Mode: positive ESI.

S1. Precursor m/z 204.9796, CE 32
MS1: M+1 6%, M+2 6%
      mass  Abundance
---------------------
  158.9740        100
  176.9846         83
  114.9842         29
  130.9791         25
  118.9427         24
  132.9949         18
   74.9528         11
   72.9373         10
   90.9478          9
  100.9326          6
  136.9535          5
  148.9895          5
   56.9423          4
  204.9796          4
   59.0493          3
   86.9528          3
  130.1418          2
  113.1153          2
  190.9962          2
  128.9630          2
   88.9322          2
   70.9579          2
Likely inorganic or metal-containing ion. tR 136 s.

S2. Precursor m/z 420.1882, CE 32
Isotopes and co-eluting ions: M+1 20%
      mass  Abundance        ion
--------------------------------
  110.0715        100  C5H8N3+
  239.1142         30 C10H15N4O3+
  402.1774         27 C19H24N5O5+ (loss of H2O)
  420.1853         19 C19H26N5O6+ precursor
  166.0981         14 C8H12N3O+
  195.0879          8 C8H11N4O2+
  112.1132          7  C7H14N+
  292.1646          7
  129.1388          6 C7H17N2+
  283.1300          6 C13H19N2O5+
  211.1185          5
  182.0815          4
   85.0759          3
  156.0769          3
  138.0654          3
  213.2062          3
   83.0605          3
   74.0602          3
  194.0920          3
  208.0981          3
  221.1044          2
   93.0454          2
Tentatively CC(O)C(NC(=O)C(N)Cc1cnc[nH]1)C(=O)NC(Cc1ccc(O)cc1)C(=O)O or a related isomer (C19H25N5O6, [M+H]+). Likely class: Polypeptides. tR 136 s.
Possible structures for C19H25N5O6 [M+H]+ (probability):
CC(O)C(NC(=O)C(N)Cc1cnc[nH]1)C(=O)NC(Cc1ccc(O)cc1)C(=O)O 0.63
other 0.37

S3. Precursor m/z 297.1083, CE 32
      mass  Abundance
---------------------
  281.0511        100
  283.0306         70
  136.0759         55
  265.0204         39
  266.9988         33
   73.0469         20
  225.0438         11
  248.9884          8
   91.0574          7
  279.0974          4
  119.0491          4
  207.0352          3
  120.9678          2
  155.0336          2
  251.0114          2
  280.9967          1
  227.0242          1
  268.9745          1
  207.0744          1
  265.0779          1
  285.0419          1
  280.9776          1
Likely siloxane background ion. The spectrum may be mixed. tR 136 s.

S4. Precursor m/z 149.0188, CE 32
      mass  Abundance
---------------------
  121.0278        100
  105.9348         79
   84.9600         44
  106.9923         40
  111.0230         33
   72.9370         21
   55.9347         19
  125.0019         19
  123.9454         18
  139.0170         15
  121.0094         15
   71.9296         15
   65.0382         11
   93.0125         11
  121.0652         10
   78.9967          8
Small ions: 65.0382 C5H5+. The spectrum may be mixed. tR 137 s.

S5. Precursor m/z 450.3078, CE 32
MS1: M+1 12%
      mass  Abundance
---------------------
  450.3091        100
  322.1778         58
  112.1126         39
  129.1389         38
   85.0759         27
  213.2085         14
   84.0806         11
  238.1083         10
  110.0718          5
Small ions: 129.1389 C7H17N2+, 112.1126 C7H14N+, 110.0718 C5H8N3+, 85.0759 C4H9N2+, 84.0806 C5H10N+. Often a marker: 84.0806 (lysine or pipecolate immonium); isomers are possible. tR 139 s.

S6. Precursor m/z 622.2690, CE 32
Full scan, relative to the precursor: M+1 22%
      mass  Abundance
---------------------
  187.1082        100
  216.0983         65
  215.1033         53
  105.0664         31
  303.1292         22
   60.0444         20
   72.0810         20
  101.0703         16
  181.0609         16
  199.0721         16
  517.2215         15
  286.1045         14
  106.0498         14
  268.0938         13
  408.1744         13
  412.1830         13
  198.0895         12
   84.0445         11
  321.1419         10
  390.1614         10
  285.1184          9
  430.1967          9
Small ions: 106.0498 C3H8NO3+, 105.0664 C3H9N2O2+, 84.0445 C4H6NO+, 72.0810 C4H10N+, 60.0444 C2H6NO+. Formula candidates: C32H40N5O6S+, score 0.09. tR 142 s.

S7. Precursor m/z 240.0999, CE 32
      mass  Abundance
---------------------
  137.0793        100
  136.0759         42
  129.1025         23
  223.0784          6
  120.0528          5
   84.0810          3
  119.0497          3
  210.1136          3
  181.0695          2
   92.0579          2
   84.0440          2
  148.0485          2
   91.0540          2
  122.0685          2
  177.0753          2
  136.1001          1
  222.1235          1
Small ions: 136.0759 C8H10NO+, 129.1025 C6H13N2O+. Often a marker: 136.0759 (tyrosine immonium); isomers are possible. The spectrum may be mixed. tR 142 s.

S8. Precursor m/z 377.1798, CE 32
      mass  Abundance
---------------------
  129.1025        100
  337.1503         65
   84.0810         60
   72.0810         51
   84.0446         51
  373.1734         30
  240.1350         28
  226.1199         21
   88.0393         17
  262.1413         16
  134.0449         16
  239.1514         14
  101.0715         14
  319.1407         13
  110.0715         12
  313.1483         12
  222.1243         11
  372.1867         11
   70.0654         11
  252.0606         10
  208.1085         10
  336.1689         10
Small ions: 129.1025 C6H13N2O+, 110.0715 C5H8N3+, 101.0715 C4H9N2O+, 88.0393 C3H6NO2+, 84.0810 C5H10N+, 84.0446 C4H6NO+, 72.0810 C4H10N+, 70.0654 C4H8N+. Often a marker: 84.0810 (lysine or pipecolate immonium), 84.0446 (glutamate or glutamine fragment); isomers are possible. The spectrum may be mixed. tR 142 s.

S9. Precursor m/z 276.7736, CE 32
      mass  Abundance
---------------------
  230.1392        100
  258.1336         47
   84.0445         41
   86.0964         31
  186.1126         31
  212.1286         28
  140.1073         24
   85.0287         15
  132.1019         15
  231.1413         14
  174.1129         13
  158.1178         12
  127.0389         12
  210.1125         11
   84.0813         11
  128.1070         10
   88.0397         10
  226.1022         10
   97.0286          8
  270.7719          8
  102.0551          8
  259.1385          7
Not annotated. The spectrum may be mixed. tR 145 s.

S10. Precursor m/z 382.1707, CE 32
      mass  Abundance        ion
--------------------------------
   70.0653        100   C4H8N+
  110.0716         73
   84.0445         48  C4H6NO+
  132.1020         35 C6H14NO2+
  133.0608         31
   86.0966         30  C5H12N+
   88.0395         23 C3H6NO2+
   60.0447         23  C2H6NO+
   84.0811         17  C5H10N+
  244.0925         16
   71.0688         15
  163.0710         14
   56.0497         14   C3H6N+
  129.1015         11
  102.0554         10 C4H8NO2+
  195.0870          9 C7H15O6+
  260.1212          8
   76.0395          8 C2H6NO2+
  245.0948          8
  185.0914          7
  278.1152          7
  166.0613          7
Tentative composition C15H28NO10+. The spectrum may be mixed. tR 147 s.
Possible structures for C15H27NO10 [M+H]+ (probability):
CC(C)OC1OC(C(=O)O)C(OC2OC(C)C(O)C(O)C2N)C(O)C1O 0.31
other 0.69

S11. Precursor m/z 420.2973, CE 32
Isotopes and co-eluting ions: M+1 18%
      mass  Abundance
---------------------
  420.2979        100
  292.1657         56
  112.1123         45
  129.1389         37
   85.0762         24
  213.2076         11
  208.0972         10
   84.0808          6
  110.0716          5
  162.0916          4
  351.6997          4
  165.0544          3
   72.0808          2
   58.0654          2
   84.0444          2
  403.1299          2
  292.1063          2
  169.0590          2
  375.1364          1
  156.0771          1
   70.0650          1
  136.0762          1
Formula candidates: C22H38N5O3+, score 0.60. If right, neutral C22H37N5O3, [M+H]+. Under C22H38N5O3+: assigned ions: 292.1657 C15H22N3O3+, 213.2076 C11H25N4+, 208.0972 C11H14NO3+, 165.0544 C9H9O3+, 162.0916 C10H12NO+, 129.1389 C7H17N2+, 112.1123 C7H14N+, 110.0716 C5H8N3+, 85.0762 C4H9N2+, 84.0808 C5H10N+, 72.0808 C4H10N+, 58.0654 C3H8N+. tR 147 s.

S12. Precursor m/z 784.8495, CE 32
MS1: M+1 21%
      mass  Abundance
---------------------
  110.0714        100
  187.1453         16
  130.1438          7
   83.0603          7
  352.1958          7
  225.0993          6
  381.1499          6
Small ions: 110.0714 C5H8N3+, 83.0603 C4H7N2+. Often a marker: 110.0714 (histidine immonium); isomers are possible. tR 148 s.

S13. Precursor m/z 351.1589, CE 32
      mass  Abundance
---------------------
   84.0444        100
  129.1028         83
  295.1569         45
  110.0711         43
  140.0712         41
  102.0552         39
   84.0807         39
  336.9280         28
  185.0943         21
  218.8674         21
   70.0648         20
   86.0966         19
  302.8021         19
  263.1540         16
Small ions: 140.0712 C7H10NO2+, 129.1028 C6H13N2O+, 110.0711 C5H8N3+, 102.0552 C4H8NO2+, 86.0966 C5H12N+, 84.0807 C5H10N+, 84.0444 C4H6NO+, 70.0648 C4H8N+. Often a marker: 110.0711 (histidine immonium), 86.0966 (leucine or isoleucine immonium), 84.0807 (lysine or pipecolate immonium); isomers are possible. tR 151 s.

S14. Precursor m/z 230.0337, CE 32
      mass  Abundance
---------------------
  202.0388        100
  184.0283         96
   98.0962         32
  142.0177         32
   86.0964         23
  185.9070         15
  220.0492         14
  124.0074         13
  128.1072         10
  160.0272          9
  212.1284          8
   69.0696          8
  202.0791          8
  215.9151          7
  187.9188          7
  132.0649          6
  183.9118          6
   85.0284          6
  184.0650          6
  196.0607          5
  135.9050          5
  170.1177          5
Mass differences fit CO to 202.0388, CH2O2 to 184.0283. Small ions: 85.0284 C4H5O2+, 69.0696 C5H9+. The spectrum may be mixed. tR 154 s.

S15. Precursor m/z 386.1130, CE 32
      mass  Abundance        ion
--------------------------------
  134.0270        100 C4H8NO2S+
  129.1022         37 C6H13N2O+
   84.0444         21  C4H6NO+
   74.0598         20  C3H8NO+
  250.0740         17 C9H16NO5S+
   84.0808         17  C5H10N+
   88.0219         16  C3H6NS+
  110.0715         15  C5H8N3+
  203.1039          9
  240.1347          8 C11H18N3O3+
  130.0501          7 C5H8NO3+
  137.0446          7  C4H9O5+
  140.0714          6 C7H10NO2+
  168.0655          5 C8H10NO3+
  102.0553          5 C4H8NO2+
  337.1557          5
   56.0499          5   C3H6N+
  101.0710          4 C4H9N2O+
  147.0776          4
  234.1088          4 C8H16N3O5+
  231.0965          4
   72.0814          3
[M+H]+ of C14H19N5O6S; best candidate, uncertain: NC(CCSCC1OC(n2cnc3c(O)ncnc32)C(O)C1O)C(=O)O. Likely class: 5'-deoxyribonucleosides. The spectrum may be mixed. tR 154 s.
Possible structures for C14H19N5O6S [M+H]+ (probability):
NC(CCSCC1OC(n2cnc3c(O)ncnc32)C(O)C1O)C(=O)O 0.67
other 0.33

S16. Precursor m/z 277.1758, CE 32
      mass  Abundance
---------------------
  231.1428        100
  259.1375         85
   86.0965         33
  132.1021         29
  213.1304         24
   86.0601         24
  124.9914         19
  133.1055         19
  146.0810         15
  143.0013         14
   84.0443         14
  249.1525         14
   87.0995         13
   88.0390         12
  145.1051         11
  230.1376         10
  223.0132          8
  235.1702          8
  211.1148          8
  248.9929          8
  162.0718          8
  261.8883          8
The ion is C12H25N2O5+. This ion alone may not settle the call. Some main peaks are unassigned, so the spectrum may be mixed. The spectrum may be mixed. tR 155 s.

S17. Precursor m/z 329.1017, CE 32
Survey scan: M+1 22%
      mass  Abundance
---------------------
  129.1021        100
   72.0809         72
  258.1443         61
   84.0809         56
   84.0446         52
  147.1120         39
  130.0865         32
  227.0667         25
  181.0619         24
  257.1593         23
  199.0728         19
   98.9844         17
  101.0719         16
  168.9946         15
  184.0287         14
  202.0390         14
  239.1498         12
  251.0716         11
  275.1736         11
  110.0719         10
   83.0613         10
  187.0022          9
Small ions: 130.0865 C6H12NO2+, 129.1021 C6H13N2O+, 84.0809 C5H10N+, 84.0446 C4H6NO+, 72.0809 C4H10N+. Often a marker: 84.0809 (lysine or pipecolate immonium), 84.0446 (glutamate or glutamine fragment); isomers are possible. tR 156 s.

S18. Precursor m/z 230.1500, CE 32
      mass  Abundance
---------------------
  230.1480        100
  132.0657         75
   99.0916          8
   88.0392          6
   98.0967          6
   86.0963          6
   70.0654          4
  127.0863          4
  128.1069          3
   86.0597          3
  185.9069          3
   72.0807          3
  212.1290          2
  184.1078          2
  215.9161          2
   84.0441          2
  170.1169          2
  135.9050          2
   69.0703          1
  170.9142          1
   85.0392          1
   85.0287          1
Formula candidates: C10H20N3O3+, score 0.73. If right, neutral C10H19N3O3, [M+H]+. Under C10H20N3O3+: peaks explained: 132.0657 C5H10NO3+, 128.1069 C7H14NO+, 127.0863 C6H11N2O+, 99.0916 C5H11N2+, 98.0967 C6H12N+, 88.0392 C3H6NO2+, 86.0963 C5H12N+, 86.0597 C4H8NO+, 70.0654 C4H8N+. The spectrum may be mixed. tR 157 s.

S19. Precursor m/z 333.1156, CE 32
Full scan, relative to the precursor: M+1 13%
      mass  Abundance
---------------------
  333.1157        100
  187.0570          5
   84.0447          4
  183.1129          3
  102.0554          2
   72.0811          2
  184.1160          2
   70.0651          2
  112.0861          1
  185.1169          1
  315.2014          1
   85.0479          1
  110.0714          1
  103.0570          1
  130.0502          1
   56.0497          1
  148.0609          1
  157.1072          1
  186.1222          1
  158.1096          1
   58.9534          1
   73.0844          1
Mass differences fit C6H10O4 to 187.0570. Small ions: 148.0609 C5H10NO4+, 130.0502 C5H8NO3+, 110.0714 C5H8N3+, 102.0554 C4H8NO2+, 84.0447 C4H6NO+, 72.0811 C4H10N+, 70.0651 C4H8N+, 56.0497 C3H6N+. Often a marker: 110.0714 (histidine immonium), 84.0447 (glutamate or glutamine fragment), 70.0651 (proline immonium); isomers are possible. tR 158 s.

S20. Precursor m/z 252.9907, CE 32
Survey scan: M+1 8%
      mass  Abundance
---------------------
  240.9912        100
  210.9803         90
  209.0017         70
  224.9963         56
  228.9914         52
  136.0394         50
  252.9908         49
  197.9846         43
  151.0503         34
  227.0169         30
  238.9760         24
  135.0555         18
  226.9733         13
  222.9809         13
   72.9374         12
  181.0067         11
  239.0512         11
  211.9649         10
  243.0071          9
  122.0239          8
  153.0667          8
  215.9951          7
Probably not a sample metabolite as such: iron adduct ion, FeC8H9N2O4+. tR 161 s.

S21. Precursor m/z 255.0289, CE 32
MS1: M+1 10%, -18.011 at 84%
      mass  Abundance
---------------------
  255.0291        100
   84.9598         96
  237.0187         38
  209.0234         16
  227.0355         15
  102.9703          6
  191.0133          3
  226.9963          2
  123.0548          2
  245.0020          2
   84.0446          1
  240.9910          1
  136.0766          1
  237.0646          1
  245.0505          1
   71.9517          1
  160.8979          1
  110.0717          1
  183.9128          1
Probably not a sample metabolite as such: calcium adduct ion, CaC8H11N2O5+. tR 161 s.

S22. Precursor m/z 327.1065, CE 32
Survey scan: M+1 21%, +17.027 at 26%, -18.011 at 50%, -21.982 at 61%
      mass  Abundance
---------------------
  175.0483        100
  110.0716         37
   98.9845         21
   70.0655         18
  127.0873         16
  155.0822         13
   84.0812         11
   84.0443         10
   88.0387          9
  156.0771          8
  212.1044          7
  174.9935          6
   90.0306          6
Small ions: 156.0771 C6H10N3O2+, 155.0822 C7H11N2O2+, 127.0873 C6H11N2O+, 110.0716 C5H8N3+, 84.0812 C5H10N+, 84.0443 C4H6NO+, 70.0655 C4H8N+. Often a marker: 110.0716 (histidine immonium), 70.0655 (proline immonium); isomers are possible. Formula candidates: C14H16N4NaO4+, score 0.14. tR 161 s.

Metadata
Organism: Homo sapiens
Acquired on: Thermo Q Exactive HF-X Orbitrap
Material: seminal plasma
Birth outcome: Live birth
Clinical group: low semen quality
Run details: seminal quality: LSQ
Project: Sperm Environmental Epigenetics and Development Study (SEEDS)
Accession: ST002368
